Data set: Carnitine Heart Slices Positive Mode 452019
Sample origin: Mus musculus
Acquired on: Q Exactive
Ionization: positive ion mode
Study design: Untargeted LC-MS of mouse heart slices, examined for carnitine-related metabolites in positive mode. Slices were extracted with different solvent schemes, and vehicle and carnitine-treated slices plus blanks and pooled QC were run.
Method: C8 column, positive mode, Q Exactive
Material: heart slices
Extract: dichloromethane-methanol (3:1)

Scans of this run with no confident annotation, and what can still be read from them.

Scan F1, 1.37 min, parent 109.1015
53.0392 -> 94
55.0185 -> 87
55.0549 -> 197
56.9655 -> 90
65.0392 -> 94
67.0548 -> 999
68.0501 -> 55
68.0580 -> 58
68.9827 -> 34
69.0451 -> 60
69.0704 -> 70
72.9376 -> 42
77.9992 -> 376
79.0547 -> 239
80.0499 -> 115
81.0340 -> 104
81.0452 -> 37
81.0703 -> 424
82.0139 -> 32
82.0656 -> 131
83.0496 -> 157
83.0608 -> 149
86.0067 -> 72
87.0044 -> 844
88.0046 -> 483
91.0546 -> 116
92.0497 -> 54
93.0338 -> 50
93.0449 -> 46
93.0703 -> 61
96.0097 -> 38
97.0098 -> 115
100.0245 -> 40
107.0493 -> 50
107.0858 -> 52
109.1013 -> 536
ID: Best ion formula, uncertain: C8H13+. A better scan would help confirm this.

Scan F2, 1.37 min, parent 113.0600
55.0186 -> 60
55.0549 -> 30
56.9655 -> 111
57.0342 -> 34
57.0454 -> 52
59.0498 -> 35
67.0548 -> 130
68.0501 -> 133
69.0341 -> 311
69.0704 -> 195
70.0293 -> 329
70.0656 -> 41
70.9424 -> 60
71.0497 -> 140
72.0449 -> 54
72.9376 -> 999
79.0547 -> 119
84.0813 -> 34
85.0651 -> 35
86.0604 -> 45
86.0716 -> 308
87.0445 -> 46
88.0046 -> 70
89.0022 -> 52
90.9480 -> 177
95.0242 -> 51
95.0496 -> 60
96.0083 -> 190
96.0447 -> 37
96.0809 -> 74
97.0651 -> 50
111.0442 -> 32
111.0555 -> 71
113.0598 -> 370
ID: Best ion formula, uncertain: C6H9O2+. Possibly formed in the source.

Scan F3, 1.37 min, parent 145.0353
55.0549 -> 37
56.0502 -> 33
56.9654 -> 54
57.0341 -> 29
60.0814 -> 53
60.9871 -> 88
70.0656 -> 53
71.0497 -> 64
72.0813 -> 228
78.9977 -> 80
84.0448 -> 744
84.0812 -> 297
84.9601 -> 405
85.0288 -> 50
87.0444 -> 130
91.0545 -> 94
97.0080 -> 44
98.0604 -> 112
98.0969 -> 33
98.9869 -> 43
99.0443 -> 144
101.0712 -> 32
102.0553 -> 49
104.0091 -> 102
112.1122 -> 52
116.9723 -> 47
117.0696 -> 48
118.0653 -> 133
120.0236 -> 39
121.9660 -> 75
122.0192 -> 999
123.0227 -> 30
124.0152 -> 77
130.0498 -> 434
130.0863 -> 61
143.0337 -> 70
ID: Small ions: 99.0443 C5H7O2+.

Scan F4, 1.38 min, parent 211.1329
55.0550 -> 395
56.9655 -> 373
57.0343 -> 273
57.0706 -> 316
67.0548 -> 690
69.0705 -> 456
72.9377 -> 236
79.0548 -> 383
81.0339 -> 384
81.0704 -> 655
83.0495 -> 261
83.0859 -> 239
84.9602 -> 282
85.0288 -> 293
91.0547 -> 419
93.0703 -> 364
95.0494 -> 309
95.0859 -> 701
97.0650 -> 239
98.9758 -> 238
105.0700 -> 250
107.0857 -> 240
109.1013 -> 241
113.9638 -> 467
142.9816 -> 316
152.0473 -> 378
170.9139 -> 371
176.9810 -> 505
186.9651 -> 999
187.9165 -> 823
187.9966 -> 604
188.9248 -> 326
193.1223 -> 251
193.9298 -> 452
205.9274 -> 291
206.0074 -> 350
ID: The ion is C12H19O3+. Estimated probability 0.91.
Annotated peaks: 55.0550 C4H7+; 57.0343 C3H5O+; 57.0706 C4H9+; 67.0548 C5H7+; 69.0705 C5H9+; 79.0548 C6H7+; 81.0339 C5H5O+; 81.0704 C6H9+; 83.0495 C5H7O+; 83.0859 C6H11+; 85.0288 C4H5O2+; 91.0547 C7H7+; 93.0703 C7H9+; 95.0494 C6H7O+; 95.0859 C7H11+; 97.0650 C6H9O+; 105.0700 C8H9+; 107.0857 C8H11+; 109.1013 C8H13+; 193.1223 C12H17O2+ (loss of H2O)

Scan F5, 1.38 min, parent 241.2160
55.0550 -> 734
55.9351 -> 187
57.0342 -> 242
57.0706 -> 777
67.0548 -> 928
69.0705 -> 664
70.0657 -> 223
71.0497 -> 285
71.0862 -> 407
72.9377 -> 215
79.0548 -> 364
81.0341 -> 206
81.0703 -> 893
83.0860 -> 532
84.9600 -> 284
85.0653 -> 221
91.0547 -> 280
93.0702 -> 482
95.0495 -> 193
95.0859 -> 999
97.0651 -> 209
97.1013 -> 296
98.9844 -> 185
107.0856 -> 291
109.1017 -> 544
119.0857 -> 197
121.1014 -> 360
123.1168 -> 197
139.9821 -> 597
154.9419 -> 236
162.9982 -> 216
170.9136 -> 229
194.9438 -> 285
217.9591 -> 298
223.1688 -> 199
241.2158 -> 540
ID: Small ions: 123.1168 C9H15+, 109.1017 C8H13+, 97.1013 C7H13+, 97.0651 C6H9O+, 95.0859 C7H11+, 85.0653 C5H9O+, 83.0860 C6H11+, 81.0703 C6H9+, 71.0862 C5H11+, 71.0497 C4H7O+, 69.0705 C5H9+, 67.0548 C5H7+, 57.0706 C4H9+, 57.0342 C3H5O+, 55.0550 C4H7+.

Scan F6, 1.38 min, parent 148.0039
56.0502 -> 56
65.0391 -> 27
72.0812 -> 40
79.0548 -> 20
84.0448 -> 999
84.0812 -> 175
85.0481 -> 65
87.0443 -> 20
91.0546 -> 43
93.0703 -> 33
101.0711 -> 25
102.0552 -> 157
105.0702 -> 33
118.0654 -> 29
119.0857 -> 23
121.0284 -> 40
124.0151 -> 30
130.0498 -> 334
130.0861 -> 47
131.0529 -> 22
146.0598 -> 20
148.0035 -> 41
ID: Best ion formula, uncertain: C2H7NNaO3S+. This spectrum alone may not be enough to confirm it. Some main peaks are unassigned, so the spectrum may be mixed.

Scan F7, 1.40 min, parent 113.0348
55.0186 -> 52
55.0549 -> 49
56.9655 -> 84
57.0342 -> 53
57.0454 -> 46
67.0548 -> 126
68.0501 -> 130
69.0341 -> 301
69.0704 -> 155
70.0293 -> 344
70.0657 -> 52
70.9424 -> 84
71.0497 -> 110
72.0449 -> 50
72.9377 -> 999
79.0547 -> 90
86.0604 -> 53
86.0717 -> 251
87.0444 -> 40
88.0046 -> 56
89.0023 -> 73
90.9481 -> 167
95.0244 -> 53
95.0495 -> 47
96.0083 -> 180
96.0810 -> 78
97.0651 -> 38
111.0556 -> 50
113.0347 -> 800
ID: The ion is C4H5N2O2+.

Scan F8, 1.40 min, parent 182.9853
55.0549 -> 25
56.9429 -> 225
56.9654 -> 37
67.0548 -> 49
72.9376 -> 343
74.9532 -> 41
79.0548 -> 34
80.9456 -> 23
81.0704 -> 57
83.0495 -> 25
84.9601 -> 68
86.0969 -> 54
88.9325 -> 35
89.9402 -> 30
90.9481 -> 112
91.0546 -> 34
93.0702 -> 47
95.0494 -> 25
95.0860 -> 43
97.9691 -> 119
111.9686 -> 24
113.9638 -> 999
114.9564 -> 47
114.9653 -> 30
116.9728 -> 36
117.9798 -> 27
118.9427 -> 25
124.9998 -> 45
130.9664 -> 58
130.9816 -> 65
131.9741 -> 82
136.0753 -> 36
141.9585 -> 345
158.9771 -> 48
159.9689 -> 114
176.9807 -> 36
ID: Reads as inorganic or metal-containing ion. Estimated probability 0.80.
